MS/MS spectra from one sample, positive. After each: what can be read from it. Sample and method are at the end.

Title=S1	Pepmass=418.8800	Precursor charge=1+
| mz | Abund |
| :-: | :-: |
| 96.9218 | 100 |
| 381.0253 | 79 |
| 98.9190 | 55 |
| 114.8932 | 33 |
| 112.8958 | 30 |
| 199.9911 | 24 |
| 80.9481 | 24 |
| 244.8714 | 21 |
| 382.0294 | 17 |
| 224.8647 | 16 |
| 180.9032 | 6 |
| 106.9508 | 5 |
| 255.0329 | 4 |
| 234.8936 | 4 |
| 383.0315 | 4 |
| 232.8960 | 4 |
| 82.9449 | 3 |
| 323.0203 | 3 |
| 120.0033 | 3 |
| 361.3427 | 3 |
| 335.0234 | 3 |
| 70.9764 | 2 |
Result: Reads as inorganic or metal-containing ion. Estimated probability 0.80. Retention 0.3 min.

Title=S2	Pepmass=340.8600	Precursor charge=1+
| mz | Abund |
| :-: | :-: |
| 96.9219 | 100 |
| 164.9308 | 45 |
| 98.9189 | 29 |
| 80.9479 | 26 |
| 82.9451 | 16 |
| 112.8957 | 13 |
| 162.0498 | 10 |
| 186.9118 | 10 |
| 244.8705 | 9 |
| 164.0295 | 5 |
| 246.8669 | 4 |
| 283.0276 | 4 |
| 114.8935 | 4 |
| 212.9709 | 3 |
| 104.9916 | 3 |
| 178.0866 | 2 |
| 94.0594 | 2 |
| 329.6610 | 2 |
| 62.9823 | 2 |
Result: Reads as inorganic or metal-containing ion. Estimated probability 0.80. Retention 0.3 min.

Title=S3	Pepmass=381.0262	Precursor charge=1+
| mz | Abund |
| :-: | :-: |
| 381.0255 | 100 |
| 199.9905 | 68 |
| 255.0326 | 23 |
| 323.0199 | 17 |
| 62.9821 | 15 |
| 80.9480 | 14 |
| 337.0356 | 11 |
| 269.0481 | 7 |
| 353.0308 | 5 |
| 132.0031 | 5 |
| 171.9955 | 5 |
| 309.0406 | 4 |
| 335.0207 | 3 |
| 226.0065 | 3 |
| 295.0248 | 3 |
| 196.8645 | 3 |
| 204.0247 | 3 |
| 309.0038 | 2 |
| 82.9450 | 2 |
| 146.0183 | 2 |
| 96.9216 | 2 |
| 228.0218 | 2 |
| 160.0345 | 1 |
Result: Best ion formula, uncertain: C14H10ClF4N2O4+. Estimated probability 0.64. Retention 0.3 min.
Peaks:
226.0065: C10H6ClFNO2+ (C4H4F3NO2 lost)
255.0326: C11H9ClFN2O2+ (C3HF3O2 lost)
309.0406: C12H10ClF4N2O+ (C2O3 lost)
323.0199: C12H8ClF4N2O2+ (C2H2O2 lost)
335.0207: C13H8ClF4N2O2+ (CH2O2 lost)
337.0356: C13H10ClF4N2O2+ (CO2 lost)
353.0308: C13H10ClF4N2O3+ (CO lost)
381.0255: precursor
Candidates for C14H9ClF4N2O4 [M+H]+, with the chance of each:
flufenpyr, Cc1c(C(F)(F)F)cnn(-c2cc(OCC(=O)O)c(Cl)cc2F)c1=O, p=0.23
other, p=0.77

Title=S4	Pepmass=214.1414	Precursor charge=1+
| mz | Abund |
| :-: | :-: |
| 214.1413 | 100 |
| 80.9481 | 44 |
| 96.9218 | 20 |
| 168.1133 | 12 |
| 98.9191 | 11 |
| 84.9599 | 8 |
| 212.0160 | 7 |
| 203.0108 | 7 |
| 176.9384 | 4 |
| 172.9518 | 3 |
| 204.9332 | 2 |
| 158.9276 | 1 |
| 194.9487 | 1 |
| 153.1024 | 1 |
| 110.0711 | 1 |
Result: Ion formula C9H21NNaO3+; adduct and structure open. This ion alone may not settle the call. Retention 0.3 min.

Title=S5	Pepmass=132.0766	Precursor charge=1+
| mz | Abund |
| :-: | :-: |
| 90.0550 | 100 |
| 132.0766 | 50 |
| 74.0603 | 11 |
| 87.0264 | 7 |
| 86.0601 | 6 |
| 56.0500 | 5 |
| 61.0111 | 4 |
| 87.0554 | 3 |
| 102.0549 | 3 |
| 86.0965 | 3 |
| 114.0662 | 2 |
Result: [M+H]+ of C4H9N3O2, probably Creatine, CN(CC(=O)O)C(=N)N. Estimated probability 0.82. Retention 0.3 min.
Peaks:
56.0500: C3H6N+ (CH4N2O2 lost)
74.0603: C3H8NO+ (CH2N2O lost)
90.0550: C3H8NO2+ (CH2N2 lost)
132.0766: precursor
Candidates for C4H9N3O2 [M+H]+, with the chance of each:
Creatine, CN(CC(=O)O)C(=N)N, p=0.82
other, p=0.18

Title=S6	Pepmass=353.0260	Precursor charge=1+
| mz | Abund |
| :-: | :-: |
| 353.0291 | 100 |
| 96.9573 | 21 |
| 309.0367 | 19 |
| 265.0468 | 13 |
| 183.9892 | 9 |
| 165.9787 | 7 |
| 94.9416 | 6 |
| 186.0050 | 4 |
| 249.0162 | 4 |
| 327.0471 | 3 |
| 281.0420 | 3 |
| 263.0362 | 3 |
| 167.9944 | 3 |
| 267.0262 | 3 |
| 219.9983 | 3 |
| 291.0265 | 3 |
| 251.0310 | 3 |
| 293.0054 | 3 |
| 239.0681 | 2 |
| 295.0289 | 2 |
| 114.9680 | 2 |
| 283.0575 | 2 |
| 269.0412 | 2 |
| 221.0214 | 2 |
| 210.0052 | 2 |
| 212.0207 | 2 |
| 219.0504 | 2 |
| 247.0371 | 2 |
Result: Likely calcium adduct ion: CaC10H14N2O8Na+. Estimated probability 0.81. Retention 0.3 min.

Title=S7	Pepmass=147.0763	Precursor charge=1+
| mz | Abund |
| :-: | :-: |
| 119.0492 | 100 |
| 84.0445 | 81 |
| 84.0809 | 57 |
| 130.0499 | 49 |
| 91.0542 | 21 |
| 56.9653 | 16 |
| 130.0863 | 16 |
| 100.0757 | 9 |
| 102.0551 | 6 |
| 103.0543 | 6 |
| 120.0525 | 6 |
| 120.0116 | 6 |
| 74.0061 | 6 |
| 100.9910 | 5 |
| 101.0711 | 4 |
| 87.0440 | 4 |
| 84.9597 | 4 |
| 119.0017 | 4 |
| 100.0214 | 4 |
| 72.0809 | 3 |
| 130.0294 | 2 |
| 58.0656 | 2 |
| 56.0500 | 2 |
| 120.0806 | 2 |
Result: Ion formula C5H11N2O3+; adduct and structure open. Retention 0.3 min.

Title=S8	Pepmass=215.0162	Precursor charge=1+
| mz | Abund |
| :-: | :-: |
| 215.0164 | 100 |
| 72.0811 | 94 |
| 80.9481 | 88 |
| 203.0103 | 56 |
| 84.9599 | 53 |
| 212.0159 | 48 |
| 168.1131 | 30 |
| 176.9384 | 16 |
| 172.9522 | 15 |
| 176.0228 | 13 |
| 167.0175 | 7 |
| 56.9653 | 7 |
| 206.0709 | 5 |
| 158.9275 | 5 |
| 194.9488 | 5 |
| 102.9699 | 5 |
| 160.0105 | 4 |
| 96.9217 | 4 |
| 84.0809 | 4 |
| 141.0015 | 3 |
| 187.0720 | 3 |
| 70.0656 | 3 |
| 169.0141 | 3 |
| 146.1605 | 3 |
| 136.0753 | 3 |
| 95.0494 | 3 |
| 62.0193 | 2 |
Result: Best ion formula, uncertain: C6H8NaO7+. The call may need more than this one scan. Some main peaks are unassigned, so the spectrum may be mixed. Retention 0.3 min.

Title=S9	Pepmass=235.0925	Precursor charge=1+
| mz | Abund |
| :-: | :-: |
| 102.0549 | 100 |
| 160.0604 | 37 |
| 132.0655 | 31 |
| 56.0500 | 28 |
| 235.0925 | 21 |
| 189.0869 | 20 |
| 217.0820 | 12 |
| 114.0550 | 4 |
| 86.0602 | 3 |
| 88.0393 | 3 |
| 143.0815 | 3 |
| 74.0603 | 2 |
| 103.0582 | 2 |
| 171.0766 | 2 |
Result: [M+H]+ of C8H14N2O6, probably Ethylenediaminetriacetic acid, O=C(O)CNCCN(CC(=O)O)CC(=O)O. Estimated probability 0.71. Retention 0.4 min.
Peaks:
56.0500: C3H6N+ (C5H9NO6 lost)
102.0549: C4H8NO2+ from *CCNCC(=O)O
132.0655: C5H10NO3+ (C3H5NO3 lost)
160.0604: C6H10NO4+ from *CCN(CC(=O)O)CC(=O)O
189.0869: C7H13N2O4+ (CH2O2 lost)
217.0820: C8H13N2O5+ (H2O lost)
235.0925: precursor
Candidates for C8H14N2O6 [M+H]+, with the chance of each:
Ethylenediaminetriacetic acid, O=C(O)CNCCN(CC(=O)O)CC(=O)O, p=0.71
other, p=0.29

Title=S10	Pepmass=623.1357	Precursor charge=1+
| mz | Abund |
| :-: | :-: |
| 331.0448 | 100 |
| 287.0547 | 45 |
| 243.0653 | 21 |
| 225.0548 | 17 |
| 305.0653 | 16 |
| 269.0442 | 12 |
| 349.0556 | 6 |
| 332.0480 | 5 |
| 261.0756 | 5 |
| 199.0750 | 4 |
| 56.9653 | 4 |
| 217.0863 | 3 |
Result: Formula candidates: C26H27N2O16+ (score 0.43, explains 92%); C24H32O17P+ (score 0.13, explains 94%); C29H28NaO14+ (score 0.13, explains 94%). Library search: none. Retention 0.4 min.

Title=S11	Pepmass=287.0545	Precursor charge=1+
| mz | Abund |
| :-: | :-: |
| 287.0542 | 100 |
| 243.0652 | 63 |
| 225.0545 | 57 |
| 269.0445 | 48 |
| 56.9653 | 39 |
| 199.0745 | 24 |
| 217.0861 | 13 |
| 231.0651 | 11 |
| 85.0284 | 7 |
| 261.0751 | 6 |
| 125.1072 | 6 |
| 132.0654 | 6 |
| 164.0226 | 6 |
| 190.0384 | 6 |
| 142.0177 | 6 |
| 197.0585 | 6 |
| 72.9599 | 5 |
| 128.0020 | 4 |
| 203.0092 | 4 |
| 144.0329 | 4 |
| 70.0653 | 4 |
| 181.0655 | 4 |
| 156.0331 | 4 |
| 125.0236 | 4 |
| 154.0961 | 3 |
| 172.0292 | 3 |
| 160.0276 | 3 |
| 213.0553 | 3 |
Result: Neutral losses: H2O to 269.0445, CO2 to 243.0652. Formula candidates: C15H11O6+ (score 0.84, explains 40%); C7H15N2O8S+ (score 0.12, explains 63%). Top candidate: [M+H]+ of C15H10O6. If C15H11O6+: fragments: 269.0445 C15H9O5+, 243.0652 C14H11O4+, 231.0651 C13H11O4+, 225.0545 C14H9O3+, 213.0553 C13H9O3+, 199.0745 C13H11O2+, 181.0655 C13H9O+, 125.0236 C6H5O3+, 85.0284 C4H5O2+. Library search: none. Retention 0.4 min.

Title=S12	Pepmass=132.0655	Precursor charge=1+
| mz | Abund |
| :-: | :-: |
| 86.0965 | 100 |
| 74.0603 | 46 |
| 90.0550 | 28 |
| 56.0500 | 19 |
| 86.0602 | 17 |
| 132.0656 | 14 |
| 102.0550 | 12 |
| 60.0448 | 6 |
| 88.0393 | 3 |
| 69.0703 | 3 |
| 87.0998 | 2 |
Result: Ion formula C5H10NO3+; adduct and structure open. May be an in-source fragment. Estimated probability 1.00. Retention 0.4 min.
Peaks:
56.0500: C3H6N+ (C2H4O3 lost)
60.0448: C2H6NO+ (C3H4O2 lost)
74.0603: C3H8NO+ (C2H2O2 lost)
86.0602: C4H8NO+ (CH2O2 lost)
90.0550: C3H8NO2+ (C2H2O lost)
102.0550: C4H8NO2+ (CH2O lost)
132.0656: precursor

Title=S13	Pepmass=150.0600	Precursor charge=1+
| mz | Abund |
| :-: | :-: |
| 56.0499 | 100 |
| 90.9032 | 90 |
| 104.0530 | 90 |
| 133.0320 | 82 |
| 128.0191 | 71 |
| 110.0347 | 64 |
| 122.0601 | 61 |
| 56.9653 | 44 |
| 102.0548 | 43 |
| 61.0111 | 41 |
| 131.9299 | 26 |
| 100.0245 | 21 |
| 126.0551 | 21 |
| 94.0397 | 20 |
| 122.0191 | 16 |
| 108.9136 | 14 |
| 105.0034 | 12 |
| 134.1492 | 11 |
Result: Fragments with one fitting formula: 102.0548 C4H8NO2+, 56.0499 C3H6N+. No confident formula. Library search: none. Retention 0.4 min.

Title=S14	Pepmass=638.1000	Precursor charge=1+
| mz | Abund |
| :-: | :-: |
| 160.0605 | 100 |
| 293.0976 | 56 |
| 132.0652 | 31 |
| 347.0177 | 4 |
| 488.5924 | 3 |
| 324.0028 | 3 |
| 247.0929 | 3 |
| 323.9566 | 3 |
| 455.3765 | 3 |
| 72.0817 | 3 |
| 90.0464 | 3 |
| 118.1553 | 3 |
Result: Fragments with one fitting formula: 160.0605 C6H10NO4+, 132.0652 C5H10NO3+. No confident formula. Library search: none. Retention 0.4 min.

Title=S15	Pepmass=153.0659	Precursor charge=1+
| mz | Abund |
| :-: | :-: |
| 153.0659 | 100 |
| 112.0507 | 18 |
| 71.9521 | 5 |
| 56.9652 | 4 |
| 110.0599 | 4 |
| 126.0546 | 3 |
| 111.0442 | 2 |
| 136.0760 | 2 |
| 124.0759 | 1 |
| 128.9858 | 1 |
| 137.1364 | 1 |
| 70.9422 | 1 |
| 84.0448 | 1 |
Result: Best ion formula, uncertain: C7H9N2O2+. Retention 0.5 min.

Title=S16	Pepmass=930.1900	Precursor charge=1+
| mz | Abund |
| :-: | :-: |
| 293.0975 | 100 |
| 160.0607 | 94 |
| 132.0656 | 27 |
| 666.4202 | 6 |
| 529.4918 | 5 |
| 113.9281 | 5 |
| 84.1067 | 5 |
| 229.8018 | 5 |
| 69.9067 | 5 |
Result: Fragments with one fitting formula: 160.0607 C6H10NO4+, 132.0656 C5H10NO3+. No confident formula. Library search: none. Retention 0.5 min.

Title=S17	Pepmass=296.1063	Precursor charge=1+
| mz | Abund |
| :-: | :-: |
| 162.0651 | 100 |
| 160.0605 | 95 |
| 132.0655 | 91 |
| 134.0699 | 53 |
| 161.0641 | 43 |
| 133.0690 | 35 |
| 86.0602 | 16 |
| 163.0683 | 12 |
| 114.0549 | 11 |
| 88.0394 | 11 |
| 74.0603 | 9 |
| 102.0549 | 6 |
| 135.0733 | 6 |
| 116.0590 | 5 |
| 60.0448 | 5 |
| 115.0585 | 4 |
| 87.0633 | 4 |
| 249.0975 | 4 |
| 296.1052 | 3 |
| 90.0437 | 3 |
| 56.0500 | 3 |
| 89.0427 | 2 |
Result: Fragments with one fitting formula: 132.0655 C5H10NO3+, 114.0549 C5H8NO2+, 102.0549 C4H8NO2+, 88.0394 C3H6NO2+, 86.0602 C4H8NO+, 74.0603 C3H8NO+. No confident formula. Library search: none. Retention 0.5 min.

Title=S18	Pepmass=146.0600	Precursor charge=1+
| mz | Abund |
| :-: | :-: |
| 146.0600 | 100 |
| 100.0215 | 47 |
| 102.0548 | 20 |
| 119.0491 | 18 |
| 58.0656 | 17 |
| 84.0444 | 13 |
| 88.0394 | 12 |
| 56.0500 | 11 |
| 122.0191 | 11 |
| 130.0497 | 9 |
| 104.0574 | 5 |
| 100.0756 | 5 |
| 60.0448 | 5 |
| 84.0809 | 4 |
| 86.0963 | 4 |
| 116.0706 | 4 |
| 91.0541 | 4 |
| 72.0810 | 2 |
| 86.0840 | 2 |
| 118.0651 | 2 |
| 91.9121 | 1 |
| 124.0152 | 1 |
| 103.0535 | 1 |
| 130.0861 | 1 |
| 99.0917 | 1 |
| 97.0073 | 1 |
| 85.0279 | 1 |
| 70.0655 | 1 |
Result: Best ion formula, uncertain: C9H8NO+. May be an in-source fragment. Retention 0.5 min.

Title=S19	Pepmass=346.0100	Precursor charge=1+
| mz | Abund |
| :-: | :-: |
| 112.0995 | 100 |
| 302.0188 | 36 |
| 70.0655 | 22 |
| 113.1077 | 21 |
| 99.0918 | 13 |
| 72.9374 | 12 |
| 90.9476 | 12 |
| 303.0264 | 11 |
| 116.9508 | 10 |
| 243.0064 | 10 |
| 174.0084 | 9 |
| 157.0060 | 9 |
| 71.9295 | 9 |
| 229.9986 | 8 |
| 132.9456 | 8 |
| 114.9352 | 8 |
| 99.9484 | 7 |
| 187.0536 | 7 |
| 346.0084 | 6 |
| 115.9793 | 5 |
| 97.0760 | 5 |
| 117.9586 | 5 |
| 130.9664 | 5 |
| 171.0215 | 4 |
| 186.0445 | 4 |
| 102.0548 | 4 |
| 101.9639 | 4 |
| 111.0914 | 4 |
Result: Likely iron adduct ion: FeC10H14N2O8+. Estimated probability 0.61. Retention 0.6 min.

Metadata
Species: Homo sapiens
MS platform: Q Exactive
Study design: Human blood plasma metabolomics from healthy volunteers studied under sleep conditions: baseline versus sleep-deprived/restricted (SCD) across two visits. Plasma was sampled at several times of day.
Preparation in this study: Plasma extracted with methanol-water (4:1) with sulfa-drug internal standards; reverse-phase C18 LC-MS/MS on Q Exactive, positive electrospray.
Sampling clock time: 5:20
Extract: methanol-water (4:1)
Time: Visit1
Method: C18 positive mode Q Exactive
Clinical group: sleep deprivation
Material: blood plasma
Project: ONR Primary - Human-Plasma
Keywords: GNPS, metabolomics, sleep, humans
